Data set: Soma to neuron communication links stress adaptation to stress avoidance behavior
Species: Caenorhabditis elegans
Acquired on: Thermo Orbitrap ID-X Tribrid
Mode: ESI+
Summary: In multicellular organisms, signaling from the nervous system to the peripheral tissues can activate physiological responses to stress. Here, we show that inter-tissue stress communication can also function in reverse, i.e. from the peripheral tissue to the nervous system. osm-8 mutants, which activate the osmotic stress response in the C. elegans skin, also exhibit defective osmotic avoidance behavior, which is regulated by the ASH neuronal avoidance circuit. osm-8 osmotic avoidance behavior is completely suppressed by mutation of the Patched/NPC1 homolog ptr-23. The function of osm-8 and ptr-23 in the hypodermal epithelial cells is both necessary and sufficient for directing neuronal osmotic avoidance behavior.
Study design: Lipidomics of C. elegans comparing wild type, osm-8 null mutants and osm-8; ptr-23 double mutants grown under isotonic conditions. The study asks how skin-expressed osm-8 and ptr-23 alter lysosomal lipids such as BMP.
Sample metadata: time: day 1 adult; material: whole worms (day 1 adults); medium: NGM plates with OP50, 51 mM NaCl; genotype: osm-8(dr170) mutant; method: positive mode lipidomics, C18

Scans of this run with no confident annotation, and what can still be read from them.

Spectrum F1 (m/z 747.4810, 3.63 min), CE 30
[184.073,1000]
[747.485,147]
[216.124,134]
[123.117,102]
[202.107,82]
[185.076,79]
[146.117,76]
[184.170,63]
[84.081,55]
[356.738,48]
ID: By mass alone: 146.117 C7H16NO2+, 123.117 C9H15+, 84.081 C5H10N+. The spectrum may be mixed.

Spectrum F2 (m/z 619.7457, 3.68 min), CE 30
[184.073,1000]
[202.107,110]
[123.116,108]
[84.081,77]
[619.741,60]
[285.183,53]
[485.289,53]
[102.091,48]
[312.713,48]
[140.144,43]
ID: By mass alone: 123.116 C9H15+, 84.081 C5H10N+. The spectrum may be mixed.

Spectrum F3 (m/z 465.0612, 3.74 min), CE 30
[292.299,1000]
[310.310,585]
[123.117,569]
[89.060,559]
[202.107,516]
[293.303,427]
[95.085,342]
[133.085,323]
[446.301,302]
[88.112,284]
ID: By mass alone: 133.085 C6H13O3+, 95.085 C7H11+, 89.060 C4H9O2+, 88.112 C5H14N+. The spectrum may be mixed.

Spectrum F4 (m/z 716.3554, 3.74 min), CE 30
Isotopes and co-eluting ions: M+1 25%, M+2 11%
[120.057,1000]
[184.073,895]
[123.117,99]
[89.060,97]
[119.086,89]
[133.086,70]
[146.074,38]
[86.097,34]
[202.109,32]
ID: By mass alone: 133.086 C6H13O3+, 123.117 C9H15+, 119.086 C9H11+, 89.060 C4H9O2+.

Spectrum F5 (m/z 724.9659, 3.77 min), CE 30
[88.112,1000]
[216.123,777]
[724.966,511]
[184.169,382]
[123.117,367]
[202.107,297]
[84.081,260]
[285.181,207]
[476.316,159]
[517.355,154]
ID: Reads as multiply charged ion. Another ion of the same compound would help confirm this. Estimated probability 0.90. The spectrum may be mixed.

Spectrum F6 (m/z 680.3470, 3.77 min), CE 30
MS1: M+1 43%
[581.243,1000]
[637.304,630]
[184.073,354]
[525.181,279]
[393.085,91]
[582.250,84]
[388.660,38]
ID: Formula candidates: C35H56NO8P2+ (95% of fragment height). If right, neutral C35H55NO8P2, [M+H]+. Assuming C35H56NO8P2+: assigned ions: 637.304 C33H51O8P2+, 581.243 C29H43O8P2+, 525.181 C25H35O8P2+, 393.085 C15H23O8P2+, 184.073 C5H15NO4P+.

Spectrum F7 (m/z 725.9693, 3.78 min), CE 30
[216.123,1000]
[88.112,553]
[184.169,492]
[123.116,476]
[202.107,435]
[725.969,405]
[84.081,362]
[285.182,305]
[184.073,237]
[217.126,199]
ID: By mass alone: 123.116 C9H15+, 88.112 C5H14N+, 84.081 C5H10N+. The spectrum may be mixed.

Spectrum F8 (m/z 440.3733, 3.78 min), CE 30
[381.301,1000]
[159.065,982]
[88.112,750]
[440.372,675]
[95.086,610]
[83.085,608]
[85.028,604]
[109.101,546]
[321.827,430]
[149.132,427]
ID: The ion is C26H50NO4+. Likely class: Fatty Acyls. Estimated probability 0.99. The spectrum may be mixed.
Fragment ions: 440.372: C26H50NO4+ (precursor); 159.065: C7H11O4+; 149.132: C11H17+; 109.101: C8H13+; 95.086: C7H11+; 88.112: C5H14N+; 85.028: C4H5O2+; 83.085: C6H11+

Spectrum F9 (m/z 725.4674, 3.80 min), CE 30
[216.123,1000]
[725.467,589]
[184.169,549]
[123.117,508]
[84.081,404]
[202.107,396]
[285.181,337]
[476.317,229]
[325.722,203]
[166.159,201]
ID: By mass alone: 166.159 C11H20N+, 123.117 C9H15+, 84.081 C5H10N+. The spectrum may be mixed.

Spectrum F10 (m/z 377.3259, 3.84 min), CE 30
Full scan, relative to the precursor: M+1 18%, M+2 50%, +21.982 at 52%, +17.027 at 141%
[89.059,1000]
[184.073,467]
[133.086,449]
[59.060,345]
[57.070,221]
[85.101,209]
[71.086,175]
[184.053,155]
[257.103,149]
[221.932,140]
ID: By mass alone: 89.059 C4H9O2+, 85.101 C6H13+, 71.086 C5H11+, 59.060 C2H7N2+, 57.070 C4H9+.

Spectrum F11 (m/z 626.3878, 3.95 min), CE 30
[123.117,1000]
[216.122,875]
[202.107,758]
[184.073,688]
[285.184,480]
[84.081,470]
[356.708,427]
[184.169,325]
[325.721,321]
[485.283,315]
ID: By mass alone: 123.117 C9H15+, 84.081 C5H10N+. The spectrum may be mixed.

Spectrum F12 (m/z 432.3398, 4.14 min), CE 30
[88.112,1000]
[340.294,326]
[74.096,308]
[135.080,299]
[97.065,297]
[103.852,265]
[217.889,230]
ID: The ion is C24H47O6+. The selected precursor is its M+1 isotope peak. The spectrum may be mixed.

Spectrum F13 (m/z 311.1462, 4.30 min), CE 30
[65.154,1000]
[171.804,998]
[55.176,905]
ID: Tentative composition C14H24NaO6+. Another ion of the same compound would help confirm this. Some main peaks are unassigned, so the spectrum may be mixed. The spectrum may be mixed.

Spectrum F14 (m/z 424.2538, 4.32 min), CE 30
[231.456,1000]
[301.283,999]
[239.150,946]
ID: Tentative composition C19H38NO9+. Another ion of the same compound would help confirm this. Some main peaks are unassigned, so the spectrum may be mixed. The spectrum may be mixed.

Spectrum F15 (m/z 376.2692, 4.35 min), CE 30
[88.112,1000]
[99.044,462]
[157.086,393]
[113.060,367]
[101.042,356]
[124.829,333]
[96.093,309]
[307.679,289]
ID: Tentative composition C19H38NO6+. Estimated probability 0.65. The spectrum may be mixed.
Fragment ions: 157.086: C8H13O3+; 113.060: C6H9O2+; 99.044: C5H7O2+; 88.112: C5H14N+

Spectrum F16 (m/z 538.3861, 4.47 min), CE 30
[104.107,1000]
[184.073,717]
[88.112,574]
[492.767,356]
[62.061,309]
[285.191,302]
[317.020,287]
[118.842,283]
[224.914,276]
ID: A weak lead: LPC 19:0, C27H56NO7P, [M+H]+. Estimated probability 0.69. The spectrum may be mixed.
Fragment ions: 184.073: C5H15NO4P+; 104.107: C5H14NO+; 88.112: C5H14N+; 62.061: C2H8NO+

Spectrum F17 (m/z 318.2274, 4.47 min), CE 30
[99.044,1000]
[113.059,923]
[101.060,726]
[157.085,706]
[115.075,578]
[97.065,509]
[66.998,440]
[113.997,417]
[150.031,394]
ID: Tentative composition C16H32NO5+. Estimated probability 0.83. The spectrum may be mixed.
Fragment ions: 157.085: C8H13O3+; 115.075: C6H11O2+; 113.059: C6H9O2+; 101.060: C5H9O2+; 99.044: C5H7O2+; 97.065: C6H9O+

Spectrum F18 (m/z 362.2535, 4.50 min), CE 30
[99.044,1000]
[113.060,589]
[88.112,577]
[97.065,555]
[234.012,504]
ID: Tentative composition C18H36NO6+. Estimated probability 0.87. The spectrum may be mixed.
Fragment ions: 113.060: C6H9O2+; 99.044: C5H7O2+; 97.065: C6H9O+; 88.112: C5H14N+

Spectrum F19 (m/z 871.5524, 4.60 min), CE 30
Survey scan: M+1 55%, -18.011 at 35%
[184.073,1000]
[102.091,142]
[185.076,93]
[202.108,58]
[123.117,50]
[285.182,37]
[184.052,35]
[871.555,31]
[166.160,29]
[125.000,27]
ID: Tentative composition C46H81NO12P+. The selected precursor is its M+1 isotope peak. Estimated probability 0.81.

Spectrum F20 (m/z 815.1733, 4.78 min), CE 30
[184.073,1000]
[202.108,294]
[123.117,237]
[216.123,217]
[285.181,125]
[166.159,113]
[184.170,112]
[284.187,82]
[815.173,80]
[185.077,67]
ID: By mass alone: 166.159 C11H20N+, 123.117 C9H15+. The spectrum may be mixed.

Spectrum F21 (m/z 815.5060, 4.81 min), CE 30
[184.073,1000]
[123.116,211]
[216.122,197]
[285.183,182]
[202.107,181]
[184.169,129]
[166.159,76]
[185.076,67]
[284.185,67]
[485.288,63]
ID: By mass alone: 166.159 C11H20N+, 123.116 C9H15+. The spectrum may be mixed.

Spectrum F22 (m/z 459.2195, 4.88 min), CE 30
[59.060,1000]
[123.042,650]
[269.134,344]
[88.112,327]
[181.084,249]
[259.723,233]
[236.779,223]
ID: By mass alone: 88.112 C5H14N+, 59.060 C2H7N2+. The spectrum may be mixed.

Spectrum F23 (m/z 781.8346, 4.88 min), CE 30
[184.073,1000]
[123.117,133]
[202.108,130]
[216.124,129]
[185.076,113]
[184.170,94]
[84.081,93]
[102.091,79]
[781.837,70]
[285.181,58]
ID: By mass alone: 123.117 C9H15+, 102.091 C5H12NO+, 84.081 C5H10N+. The spectrum may be mixed.

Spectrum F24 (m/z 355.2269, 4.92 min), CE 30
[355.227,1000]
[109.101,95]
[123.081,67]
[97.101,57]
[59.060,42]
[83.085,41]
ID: Tentative composition C23H31O3+. Estimated probability 0.53. The spectrum may be mixed.
Fragment ions: 355.227: C23H31O3+ (precursor); 123.081: C8H11O+; 109.101: C8H13+; 97.101: C7H13+; 83.085: C6H11+

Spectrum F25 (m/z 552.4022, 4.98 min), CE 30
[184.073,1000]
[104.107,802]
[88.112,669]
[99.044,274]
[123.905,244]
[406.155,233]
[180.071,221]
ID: Probably LPC 20:0 or its isomer PC O-20:0, C28H58NO7P, as [M+H]+. Estimated probability 0.74. The spectrum may be mixed.
Fragment ions: 184.073: C5H15NO4P+; 104.107: C5H14NO+; 99.044: C5H7O2+; 88.112: C5H14N+

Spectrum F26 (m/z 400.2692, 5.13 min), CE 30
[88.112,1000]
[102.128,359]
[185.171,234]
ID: Tentative composition C21H38NO6+. This scan alone may not settle the call. Estimated probability 0.71. The spectrum may be mixed.
Fragment ions: 102.128: C6H16N+; 88.112: C5H14N+

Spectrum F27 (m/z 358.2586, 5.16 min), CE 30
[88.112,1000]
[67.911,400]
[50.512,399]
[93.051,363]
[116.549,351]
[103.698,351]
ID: Tentative composition C19H36NO5+. Another ion of the same compound would help confirm this. Some main peaks are unassigned, so the spectrum may be mixed. The spectrum may be mixed.

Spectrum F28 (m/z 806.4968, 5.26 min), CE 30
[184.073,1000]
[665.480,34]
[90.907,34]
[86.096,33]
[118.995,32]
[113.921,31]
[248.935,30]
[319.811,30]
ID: C44H73NO10P+; most likely C44H72NO10P as [M+H]+. No structure assigned. Estimated probability 0.75. The spectrum may be mixed.
Fragment ions: 184.073: C5H15NO4P+

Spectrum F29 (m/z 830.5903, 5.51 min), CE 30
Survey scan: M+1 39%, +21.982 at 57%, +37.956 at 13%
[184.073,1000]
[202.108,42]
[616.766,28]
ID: Tentative composition C45H85NO10P+.
Fragment ions: 184.073: C5H15NO4P+

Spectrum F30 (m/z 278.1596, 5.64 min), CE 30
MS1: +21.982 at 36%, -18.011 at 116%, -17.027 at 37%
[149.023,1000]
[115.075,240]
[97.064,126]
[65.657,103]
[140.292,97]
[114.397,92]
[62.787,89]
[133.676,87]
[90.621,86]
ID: Tentative composition C12H24NO6+. The call may need more than this one scan. Estimated probability 0.74.
Fragment ions: 149.023: C8H5O3+; 115.075: C6H11O2+; 97.064: C6H9O+

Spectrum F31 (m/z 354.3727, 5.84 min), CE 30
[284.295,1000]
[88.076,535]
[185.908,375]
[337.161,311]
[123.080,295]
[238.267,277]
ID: C23H48NO+; most likely C23H47NO as [M+H]+. No structure assigned. The spectrum may be mixed.

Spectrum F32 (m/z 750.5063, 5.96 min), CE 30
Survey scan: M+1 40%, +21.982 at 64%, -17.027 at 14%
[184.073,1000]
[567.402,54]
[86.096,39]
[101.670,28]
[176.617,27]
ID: C42H73NO8P+; most likely C42H72NO8P as [M+H]+. No structure assigned. Likely class: Glycerophospholipids. Estimated probability 0.94.
Fragment ions: 184.073: C5H15NO4P+

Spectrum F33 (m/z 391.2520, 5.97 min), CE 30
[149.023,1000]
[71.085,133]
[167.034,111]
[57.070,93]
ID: By mass alone: 71.085 C5H11+, 57.070 C4H9+. The spectrum may be mixed.

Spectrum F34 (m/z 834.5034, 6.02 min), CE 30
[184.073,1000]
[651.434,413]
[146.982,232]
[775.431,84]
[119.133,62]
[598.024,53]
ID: The ion is C47H74NNaO8P+. This scan alone may not settle the call. Estimated probability 0.91. The spectrum may be mixed.
Fragment ions: 775.431: C44H65NaO8P+ (loss of C3H9N); 651.434: C35H65NaO7P+; 146.982: C2H5NaO4P+
